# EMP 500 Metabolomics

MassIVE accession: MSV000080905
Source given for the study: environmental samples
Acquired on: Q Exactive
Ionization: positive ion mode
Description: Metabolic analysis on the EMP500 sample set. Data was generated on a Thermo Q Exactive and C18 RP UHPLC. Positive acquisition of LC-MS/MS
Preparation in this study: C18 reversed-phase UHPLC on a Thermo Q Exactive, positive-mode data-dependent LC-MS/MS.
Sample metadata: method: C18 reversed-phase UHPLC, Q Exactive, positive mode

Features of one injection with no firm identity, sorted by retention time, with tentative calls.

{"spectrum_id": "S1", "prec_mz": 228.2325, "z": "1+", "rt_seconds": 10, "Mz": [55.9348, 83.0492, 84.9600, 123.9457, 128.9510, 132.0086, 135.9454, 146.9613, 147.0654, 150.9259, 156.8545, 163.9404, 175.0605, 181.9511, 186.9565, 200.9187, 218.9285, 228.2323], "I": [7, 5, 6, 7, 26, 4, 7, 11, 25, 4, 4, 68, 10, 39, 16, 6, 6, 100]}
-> Reads as inorganic or metal-containing ion.

{"spectrum_id": "S2", "prec_mz": 342.1400, "z": "1+", "rt_seconds": 14, "Mz": [60.0449, 72.0447, 84.0446, 85.0286, 97.0285, 118.0862, 127.0391, 144.0657, 145.0498, 159.0764, 162.0764, 163.0604, 164.9207, 180.8946, 190.0618, 206.0457, 222.0199, 226.0825], "I": [10, 12, 18, 39, 13, 14, 19, 18, 19, 16, 100, 9, 16, 10, 9, 12, 64, 21], "annotation": ["C2H6NO+", "C3H6NO+", "C4H6NO+", "C4H5O2+", "C5H5O2+", "C5H12NO2+", "C6H7O3+", "C6H10NO3+", "C6H9O4+", "", "C6H12NO4+", "C6H11O5+", "", "", "", "", "", ""]}
-> Best ion formula, uncertain: C12H24NO10+.
Ranked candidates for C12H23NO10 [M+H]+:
Trehalosamine, NC1C(OC2OC(CO)C(O)C(O)C2O)OC(CO)C(O)C1O (0.25)
6-(alpha-glucosaminyl)-1D-myo-inositol, NC1C(OC2C(O)C(O)C(O)C(O)C2O)OC(CO)C(O)C1O (0.09)
something else (0.66)

{"spectrum_id": "S3", "prec_mz": 198.1238, "z": "1+", "rt_seconds": 17, "Mz": [60.0812, 84.9598, 86.0966, 95.0604, 96.0636, 100.1122, 118.1228, 139.0156, 154.1340, 174.9915, 193.0022, 198.1242], "I": [32, 2, 2, 100, 2, 4, 5, 3, 56, 4, 4, 15], "annotation": ["C3H10N+ protonated trimethylamine", "", "", "C5H7N2+", "", "", "", "", "C8H16N3+", "", "", "C9H16N3O2+ precursor"]}
-> Likely Hercynine, C[N+](C)(C)C(Cc1cnc[nH]1)C(=O)[O-] (C9H15N3O2, [M+H]+). Class: Carboxylic acids and derivatives.
Ranked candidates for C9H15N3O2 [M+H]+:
Hercynine, C[N+](C)(C)C(Cc1cnc[nH]1)C(=O)[O-] (0.70)
something else (0.30)

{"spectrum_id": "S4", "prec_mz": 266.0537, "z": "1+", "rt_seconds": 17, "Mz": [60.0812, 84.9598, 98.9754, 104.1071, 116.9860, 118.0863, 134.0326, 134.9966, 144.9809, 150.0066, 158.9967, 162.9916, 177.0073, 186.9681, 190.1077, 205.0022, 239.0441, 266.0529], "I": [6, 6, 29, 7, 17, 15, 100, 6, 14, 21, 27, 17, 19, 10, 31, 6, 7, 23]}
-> Low-mass fragments fit 118.0863 C5H12NO2+, 60.0812 C3H10N+.

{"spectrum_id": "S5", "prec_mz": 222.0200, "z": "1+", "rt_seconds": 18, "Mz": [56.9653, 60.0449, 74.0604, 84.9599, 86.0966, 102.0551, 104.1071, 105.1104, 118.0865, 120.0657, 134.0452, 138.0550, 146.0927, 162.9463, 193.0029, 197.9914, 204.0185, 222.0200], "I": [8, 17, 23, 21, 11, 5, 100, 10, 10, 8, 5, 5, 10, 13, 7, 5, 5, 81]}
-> Best ion formula, uncertain: C5H13KNO4S+. A better scan would help confirm this.

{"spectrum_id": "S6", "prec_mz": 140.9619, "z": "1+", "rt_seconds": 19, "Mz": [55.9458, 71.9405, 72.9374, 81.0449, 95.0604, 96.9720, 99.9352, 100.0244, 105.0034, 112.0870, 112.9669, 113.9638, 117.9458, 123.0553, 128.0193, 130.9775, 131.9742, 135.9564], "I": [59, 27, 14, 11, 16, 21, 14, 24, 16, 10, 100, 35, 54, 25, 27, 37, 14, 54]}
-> Reads as inorganic or metal-containing ion.

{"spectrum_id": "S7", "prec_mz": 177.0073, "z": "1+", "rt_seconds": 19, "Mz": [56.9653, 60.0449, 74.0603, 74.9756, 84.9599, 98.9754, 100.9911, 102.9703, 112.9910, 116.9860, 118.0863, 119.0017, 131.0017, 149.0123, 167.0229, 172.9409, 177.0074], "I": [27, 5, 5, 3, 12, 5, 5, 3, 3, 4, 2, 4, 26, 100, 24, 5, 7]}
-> Probably not a sample metabolite as such: calcium adduct ion, CaC4H9O5+.

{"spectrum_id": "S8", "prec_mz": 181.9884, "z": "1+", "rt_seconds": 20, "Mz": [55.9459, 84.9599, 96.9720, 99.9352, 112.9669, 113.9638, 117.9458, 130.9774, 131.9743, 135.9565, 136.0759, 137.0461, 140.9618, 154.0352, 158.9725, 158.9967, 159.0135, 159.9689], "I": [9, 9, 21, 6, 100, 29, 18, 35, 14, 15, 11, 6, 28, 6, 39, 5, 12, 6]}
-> Reads as inorganic or metal-containing ion.

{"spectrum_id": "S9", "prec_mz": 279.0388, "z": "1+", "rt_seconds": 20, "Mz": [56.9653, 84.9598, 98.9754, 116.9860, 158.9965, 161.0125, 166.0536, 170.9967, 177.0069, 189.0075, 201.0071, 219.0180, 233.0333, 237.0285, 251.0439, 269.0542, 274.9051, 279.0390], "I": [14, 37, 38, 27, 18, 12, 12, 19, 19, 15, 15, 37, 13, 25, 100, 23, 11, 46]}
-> Probably not a sample metabolite as such: calcium adduct ion, CaC8H15O8+.

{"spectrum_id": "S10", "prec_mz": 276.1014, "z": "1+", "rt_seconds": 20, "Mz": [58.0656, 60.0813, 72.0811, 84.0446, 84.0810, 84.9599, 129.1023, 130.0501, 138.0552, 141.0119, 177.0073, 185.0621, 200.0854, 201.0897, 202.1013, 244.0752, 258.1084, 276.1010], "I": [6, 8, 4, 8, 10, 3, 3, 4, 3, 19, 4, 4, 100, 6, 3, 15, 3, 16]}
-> Losses from the precursor: CH4O to 244.0752. Tentative formulas, best first: C10H18N3O4S+ (score 0.50, explains 79%). Top candidate: [M+H]+ of C10H17N3O4S. If C10H18N3O4S+: peaks explained: 244.0752 C9H14N3O3S+, 200.0854 C8H14N3OS+, 141.0119 C5H5N2OS+, 84.0810 C5H10N+, 84.0446 C4H6NO+, 72.0811 C4H10N+, 60.0813 C3H10N+, 58.0656 C3H8N+.

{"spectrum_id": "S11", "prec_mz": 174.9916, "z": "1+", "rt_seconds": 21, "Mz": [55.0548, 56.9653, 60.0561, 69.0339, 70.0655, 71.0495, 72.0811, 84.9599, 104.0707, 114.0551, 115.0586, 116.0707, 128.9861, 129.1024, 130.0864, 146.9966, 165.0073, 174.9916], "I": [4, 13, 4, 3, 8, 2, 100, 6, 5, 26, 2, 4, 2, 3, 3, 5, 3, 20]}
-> Unknown.

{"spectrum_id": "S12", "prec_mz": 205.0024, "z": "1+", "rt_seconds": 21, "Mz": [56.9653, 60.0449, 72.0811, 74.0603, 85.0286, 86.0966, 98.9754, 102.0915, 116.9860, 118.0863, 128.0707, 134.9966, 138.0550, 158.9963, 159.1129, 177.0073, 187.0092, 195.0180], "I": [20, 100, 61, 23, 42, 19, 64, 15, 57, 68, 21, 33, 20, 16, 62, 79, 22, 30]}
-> Losses from the precursor: CO to 177.0073, CH2O2 to 158.9963. Low-mass fragments fit 85.0286 C4H5O2+.

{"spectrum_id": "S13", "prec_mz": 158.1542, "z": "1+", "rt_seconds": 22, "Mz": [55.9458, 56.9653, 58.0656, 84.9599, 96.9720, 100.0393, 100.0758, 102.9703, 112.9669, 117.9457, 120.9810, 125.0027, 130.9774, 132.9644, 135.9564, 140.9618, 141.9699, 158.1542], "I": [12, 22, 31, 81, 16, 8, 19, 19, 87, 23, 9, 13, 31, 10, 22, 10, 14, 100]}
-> Best ion formula, uncertain: C9H20NO+. Some main peaks are unassigned, so the spectrum may be mixed.

{"spectrum_id": "S14", "prec_mz": 194.0814, "z": "1+", "rt_seconds": 23, "Mz": [56.9652, 71.0495, 84.0810, 86.0966, 89.0598, 93.0700, 94.0653, 97.0285, 97.0649, 103.0543, 105.0699, 113.0598, 131.0494, 133.0649, 135.0442, 139.0754, 176.0936, 194.0814], "I": [32, 62, 30, 41, 30, 100, 36, 75, 55, 33, 30, 69, 72, 32, 54, 51, 34, 85], "annotation": ["", "C4H7O+", "", "", "C4H9O2+", "C7H9+", "C6H8N+", "C5H5O2+", "C6H9O+", "C8H7+", "C8H9+", "C6H9O2+", "C9H7O+", "C9H9O+", "C8H7O2+", "C8H11O2+", "", "C10H12NO3+ precursor"]}
-> Best ion formula, uncertain: C10H12NO3+.

{"spectrum_id": "S15", "prec_mz": 218.1026, "z": "1+", "rt_seconds": 24, "Mz": [72.0811, 73.0844, 74.0240, 74.0604, 84.0810, 85.0286, 86.0966, 88.0395, 116.0707, 118.0863, 124.0508, 126.0915, 130.0864, 154.0865, 172.0970, 172.9422, 190.9532, 218.1020], "I": [100, 8, 9, 25, 24, 7, 10, 23, 13, 19, 7, 52, 95, 7, 15, 11, 11, 8], "annotation": ["C4H10N+", "", "C2H4NO2+", "C3H8NO+", "C5H10N+", "C4H5O2+", "C5H12N+", "C3H6NO2+", "C5H10NO2+", "C5H12NO2+", "", "C7H12NO+", "C6H12NO2+", "C8H12NO2+", "C8H14NO3+", "", "", "C9H16NO5+ precursor"]}
-> Tentatively 2-(butanoylamino)pentanedioic acid, CCCC(=O)NC(CCC(=O)O)C(=O)O or a related isomer (C9H15NO5, [M+H]+). Class: Carboxylic acids and derivatives.

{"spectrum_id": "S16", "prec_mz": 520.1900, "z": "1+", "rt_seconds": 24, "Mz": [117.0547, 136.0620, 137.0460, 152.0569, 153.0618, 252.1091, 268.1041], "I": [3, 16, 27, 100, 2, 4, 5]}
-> Not annotated.

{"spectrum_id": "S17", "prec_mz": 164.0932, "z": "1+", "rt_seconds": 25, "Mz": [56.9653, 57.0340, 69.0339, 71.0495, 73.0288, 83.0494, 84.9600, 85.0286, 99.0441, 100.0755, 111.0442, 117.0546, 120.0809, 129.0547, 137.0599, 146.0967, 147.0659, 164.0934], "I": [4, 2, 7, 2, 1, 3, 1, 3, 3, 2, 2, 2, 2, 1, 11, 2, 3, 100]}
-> Best ion formula, uncertain: C7H10N5+.

{"spectrum_id": "S18", "prec_mz": 362.1928, "z": "1+", "rt_seconds": 28, "Mz": [69.0702, 70.0655, 72.0811, 74.0603, 84.0446, 86.0966, 102.0551, 120.0656, 130.0499, 148.0606, 187.1442, 197.1287, 201.1237, 213.0872, 215.1393, 231.0977, 243.1340, 249.1080], "I": [3, 4, 5, 4, 5, 100, 10, 9, 3, 4, 13, 4, 8, 8, 39, 13, 23, 6], "annotation": ["", "", "C4H10N+", "C3H8NO+", "C4H6NO+", "C5H12N+", "C4H8NO2+", "C4H10NO3+", "", "C5H10NO4+", "C9H19N2O2+", "C10H17N2O2+", "C9H17N2O3+", "C9H13N2O4+", "C10H19N2O3+", "C9H15N2O5+", "C11H19N2O4+", "C9H17N2O6+"]}
-> Tentatively Leu-Thr-Glu, CC(C)CC(N)C(=O)NC(C(=O)NC(CCC(=O)O)C(=O)O)C(C)O or a related isomer (C15H27N3O7, [M+H]+). Class: Polypeptides.
Ranked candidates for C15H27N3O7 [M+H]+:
Leu-Glu-Thr, CC(C)CC(N)C(=O)NC(CCC(=O)O)C(=O)NC(C(=O)O)C(C)O (0.09)
Ile-Glu-Thr, CCC(C)C(N)C(=O)NC(CCC(=O)O)C(=O)NC(C(=O)O)C(C)O (0.05)
Leu-Thr-Glu, CC(C)CC(N)C(=O)NC(C(=O)NC(CCC(=O)O)C(=O)O)C(C)O (0.04)
something else (0.82)

{"spectrum_id": "S19", "prec_mz": 211.1079, "z": "1+", "rt_seconds": 28, "Mz": [56.9653, 84.9599, 110.0602, 134.0601, 140.0708, 151.0870, 152.0708, 153.0744, 165.1021, 166.0496, 169.0971, 170.9966, 189.0072, 192.1021, 193.0961, 194.0441, 207.0181, 211.1079], "I": [5, 3, 3, 15, 10, 4, 100, 3, 3, 3, 3, 5, 22, 5, 5, 6, 8, 61], "annotation": ["", "", "", "C8H8NO+", "C7H10NO2+", "C8H11N2O+", "C8H10NO2+", "", "", "", "", "", "", "", "", "", "", "C10H15N2O3+ precursor"]}
-> Best ion formula, uncertain: C10H15N2O3+.
Ranked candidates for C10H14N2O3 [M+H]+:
CC(=O)NCc1c(CO)cnc(C)c1O (0.53)
something else (0.47)

{"spectrum_id": "S20", "prec_mz": 253.1182, "z": "1+", "rt_seconds": 28, "Mz": [84.0446, 86.0967, 110.0715, 113.9639, 117.0546, 120.0809, 121.0844, 136.0620, 136.0758, 137.0460, 165.0547, 180.0883, 182.0813, 189.0061, 204.0881, 207.1130, 236.0909, 253.1181], "I": [2, 3, 2, 5, 2, 100, 3, 13, 7, 25, 4, 4, 7, 2, 3, 3, 3, 18], "annotation": ["", "", "", "", "", "C8H10N+", "", "", "C8H10NO+", "", "C9H9O3+", "", "C9H12NO3+", "", "", "", "", "C12H17N2O4+ precursor"]}
-> Tentatively H-Phe-Ser-OH, NC(Cc1ccccc1)C(=O)NC(CO)C(=O)O or a related isomer (C12H16N2O4, [M+H]+). Class: Carboxylic acids and derivatives.
Ranked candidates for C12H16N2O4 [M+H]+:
H-Phe-Ser-OH, NC(Cc1ccccc1)C(=O)NC(CO)C(=O)O (0.40)
CC(N)C(=O)NC(Cc1ccc(O)cc1)C(=O)O (0.07)
something else (0.53)

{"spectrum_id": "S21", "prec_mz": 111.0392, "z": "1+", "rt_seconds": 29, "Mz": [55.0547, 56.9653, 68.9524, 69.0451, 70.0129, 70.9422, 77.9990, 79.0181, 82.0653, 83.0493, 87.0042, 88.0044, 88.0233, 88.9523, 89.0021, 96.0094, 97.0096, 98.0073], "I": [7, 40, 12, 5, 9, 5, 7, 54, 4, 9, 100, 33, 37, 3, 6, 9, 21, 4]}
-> Unknown.

{"spectrum_id": "S22", "prec_mz": 154.0500, "z": "1+", "rt_seconds": 30, "Mz": [56.9653, 72.9374, 90.9477, 93.0700, 95.0492, 97.0650, 109.0649, 110.0351, 111.0316, 113.9638, 126.0551, 130.9821, 131.9742, 136.0145, 136.0757, 137.1076, 141.0659, 154.0501], "I": [6, 13, 7, 7, 13, 5, 5, 5, 12, 27, 79, 16, 13, 4, 6, 3, 7, 100], "annotation": ["", "", "", "", "C6H7O+", "", "", "", "C5H5NO2+•", "", "C6H8NO2+", "", "", "", "", "", "", "C7H8NO3+ precursor"]}
-> Ion C7H8NO3+, likely [M+H]+ of C7H7NO3; structure open.
Ranked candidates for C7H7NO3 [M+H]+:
2-amino-5-methoxycyclohexa-2,5-diene-1,4-dione, COC1=CC(=O)C(N)=CC1=O (0.13)
2-amino-6-methoxycyclohexa-2,5-diene-1,4-dione, COC1=CC(=O)C=C(N)C1=O (0.09)
4-amino-5-methoxycyclohexa-3,5-diene-1,2-dione, COC1=CC(=O)C(=O)C=C1N (0.05)
2-amino-3-methoxycyclohexa-2,5-diene-1,4-dione, COC1=C(N)C(=O)C=CC1=O (0.04)
something else (0.69)

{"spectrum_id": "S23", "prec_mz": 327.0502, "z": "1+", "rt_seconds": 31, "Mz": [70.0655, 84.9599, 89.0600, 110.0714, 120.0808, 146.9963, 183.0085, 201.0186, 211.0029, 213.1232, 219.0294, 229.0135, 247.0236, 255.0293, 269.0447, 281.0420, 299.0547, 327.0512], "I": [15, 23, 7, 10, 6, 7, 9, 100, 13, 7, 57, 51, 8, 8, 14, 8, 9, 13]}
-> Reads as metal adduct ion.

{"spectrum_id": "S24", "prec_mz": 286.1761, "z": "1+", "rt_seconds": 31, "Mz": [70.0655, 72.0811, 86.0965, 100.0760, 110.0714, 116.0707, 118.0862, 141.1024, 143.1180, 153.0409, 169.0974, 169.1344, 173.0924, 183.1498, 187.1078, 215.1395, 216.1426, 286.1760], "I": [100, 19, 11, 5, 3, 21, 3, 38, 5, 4, 27, 4, 10, 4, 6, 76, 3, 16], "annotation": ["C4H8N+", "C4H10N+", "C5H12N+", "C5H10NO+", "", "C5H10NO2+", "", "C7H13N2O+", "C7H15N2O+", "", "C8H13N2O2+", "C9H17N2O+", "C7H13N2O3+", "", "C8H15N2O3+", "C10H19N2O3+", "", "C13H24N3O4+ precursor"]}
-> Tentatively Ala-Pro-Val, CC(N)C(=O)N1CCCC1C(=O)NC(C(=O)O)C(C)C or a related isomer (C13H23N3O4, [M+H]+).
Ranked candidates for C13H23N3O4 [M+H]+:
Ala-Pro-Val, CC(N)C(=O)N1CCCC1C(=O)NC(C(=O)O)C(C)C (0.63)
something else (0.37)

{"spectrum_id": "S25", "prec_mz": 220.1183, "z": "1+", "rt_seconds": 31, "Mz": [60.0449, 72.0448, 85.0650, 86.0966, 90.0551, 103.0754, 116.0343, 124.0759, 132.1021, 133.1053, 144.1022, 173.1286, 174.1323, 184.0970, 185.0692, 202.1080, 203.0815, 220.1186], "I": [98, 9, 9, 77, 100, 8, 19, 12, 79, 9, 19, 52, 9, 23, 8, 31, 10, 31], "annotation": ["C2H6NO+", "C3H6NO+", "C5H9O+", "C5H12N+", "C3H8NO2+", "C5H11O2+ from *C(O)C(C)(C)CO", "C4H6NO3+ from *C(=O)NCCC(=O)O", "C7H10NO+", "C6H14NO2+", "", "C7H14NO2+", "", "", "C9H14NO3+", "", "C9H16NO4+", "", "C9H18NO5+ precursor"]}
-> Likely pantothenic acid, CC(C)(CO)C(O)C(=O)NCCC(=O)O (C9H17NO5, [M+H]+).
Ranked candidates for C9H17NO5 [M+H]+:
pantothenic acid, CC(C)(CO)C(O)C(=O)NCCC(=O)O (0.82)
something else (0.18)
